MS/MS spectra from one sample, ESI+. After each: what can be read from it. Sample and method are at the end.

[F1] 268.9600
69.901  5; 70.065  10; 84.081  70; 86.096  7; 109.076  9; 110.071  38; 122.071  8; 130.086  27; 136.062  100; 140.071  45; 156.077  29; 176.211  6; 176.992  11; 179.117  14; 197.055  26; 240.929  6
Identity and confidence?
Unknown. tR 15 s.

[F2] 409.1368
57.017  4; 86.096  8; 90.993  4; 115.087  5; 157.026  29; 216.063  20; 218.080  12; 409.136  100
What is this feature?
Small ions: 115.087 C5H11N2O+, 86.096 C5H12N+. tR 179 s.

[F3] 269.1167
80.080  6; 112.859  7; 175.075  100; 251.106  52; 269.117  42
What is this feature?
C17H17O3+; most likely C17H16O3 as [M+H]+. No structure assigned. Estimated probability 0.78. tR 247 s.
Fragment ions: m/z 175.075 C11H11O2+ (C6H6O lost) | m/z 251.106 C17H15O2+ (H2O lost) | m/z 269.117 C17H17O3+ (precursor)

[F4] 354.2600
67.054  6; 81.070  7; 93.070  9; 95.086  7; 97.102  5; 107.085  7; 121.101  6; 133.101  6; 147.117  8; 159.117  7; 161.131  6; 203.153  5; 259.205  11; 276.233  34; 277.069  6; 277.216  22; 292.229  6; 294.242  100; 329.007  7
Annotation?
Small ions: 147.117 C11H15+, 133.101 C10H13+, 121.101 C9H13+, 107.085 C8H11+, 97.102 C7H13+, 95.086 C7H11+, 93.070 C7H9+, 81.070 C6H9+, 67.054 C5H7+. tR 255 s.

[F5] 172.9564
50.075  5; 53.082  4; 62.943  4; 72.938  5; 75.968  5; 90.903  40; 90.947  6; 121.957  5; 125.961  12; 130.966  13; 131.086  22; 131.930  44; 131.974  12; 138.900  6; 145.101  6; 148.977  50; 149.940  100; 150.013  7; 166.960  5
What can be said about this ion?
Likely inorganic or metal-containing ion. Estimated probability 0.80. tR 310 s.

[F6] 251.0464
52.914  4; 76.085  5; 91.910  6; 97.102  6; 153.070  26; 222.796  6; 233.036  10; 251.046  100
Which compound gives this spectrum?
Best ion formula, uncertain: C12H12O4P+. Estimated probability 0.72. tR 453 s.
Ranked candidates for C12H11O4P [M+H]+: (4-phenylphenyl) dihydrogen phosphate, O=P(O)(O)Oc1ccc(-c2ccccc2)cc1: 0.28 | [2-(2-hydroxyphenyl)phenyl]phosphonic acid, O=P(O)(O)c1ccccc1-c1ccccc1O: 0.07 | (3-phenylphenyl) dihydrogen phosphate, O=P(O)(O)Oc1cccc(-c2ccccc2)c1: 0.03 | something else: 0.62
Fragment ions: m/z 153.070 C12H9+ (H3PO4 lost) | m/z 233.036 C12H10O3P+ (H2O lost) | m/z 251.046 C12H12O4P+ (precursor)

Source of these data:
Source: Mus musculus
Instrument: Q Exactive
Material: feces
Social defeat: SD
Setting: chronic disruption of rhythms
Strain: C57BL/6N
Time: day 48
Treatment: vehicle (borate-buffered saline)
Method: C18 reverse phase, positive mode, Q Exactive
Latitude and longitude as deposited: 40.10 N, 107.25 W
Dataset: ONR Primary - Stool
Tags: GNPS, stool, sleep, metabolomics
